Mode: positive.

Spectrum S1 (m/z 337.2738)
(337.2739 100) precursor
(320.3028 87)
(67.0545 45) C5H7+
(55.0547 42) C4H7+
(302.2928 35)
(81.0700 32) C6H9+
(95.0859 19) C7H11+
(69.0702 17) C5H9+
(109.1015 13) C8H13+
(83.0858 11) C6H11+
(324.8849 10)
(91.0543 10) C7H7+
(57.0702 10) C4H9+
(57.0341 7) C3H5O+
(53.9423 6)
(56.0583 6)
Annotation: Tentative composition C21H37O3+. (p = 0.82). Retention 19.3 min.

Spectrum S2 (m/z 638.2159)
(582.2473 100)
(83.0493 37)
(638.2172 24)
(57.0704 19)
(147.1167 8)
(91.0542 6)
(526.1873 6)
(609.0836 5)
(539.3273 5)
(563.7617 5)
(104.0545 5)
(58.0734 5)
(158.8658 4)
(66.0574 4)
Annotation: Fragments with one fitting formula: 147.1167 C11H15+, 91.0542 C7H7+, 83.0493 C5H7O+, 57.0704 C4H9+. No formula scored well. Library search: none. Retention 19.5 min.

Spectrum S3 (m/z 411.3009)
(411.3012 100) precursor
(198.1152 16) C13H14N2+•
(197.1084 14) C13H13N2+
(267.1851 13)
(211.1232 10) C14H15N2+
(210.1156 3) C14H14N2+•
(199.1245 2)
(202.1541 2)
(285.9936 2)
(406.0527 1)
(124.9391 1)
(55.9880 1)
Annotation: Tentative composition C26H39N2O2+. (p = 0.55). Retention 20.7 min.

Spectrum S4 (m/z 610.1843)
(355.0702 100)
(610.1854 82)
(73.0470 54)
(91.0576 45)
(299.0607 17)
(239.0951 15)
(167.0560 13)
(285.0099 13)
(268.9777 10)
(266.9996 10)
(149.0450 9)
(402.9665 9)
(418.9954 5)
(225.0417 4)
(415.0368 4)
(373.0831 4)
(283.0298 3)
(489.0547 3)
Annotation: Reads as siloxane background ion. (p = 0.95). Retention 21.3 min.

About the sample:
Organism: Camellia sinensis
MS platform: Thermo Q-Exactive Focus
Run details: material: dark tea leaves
Study: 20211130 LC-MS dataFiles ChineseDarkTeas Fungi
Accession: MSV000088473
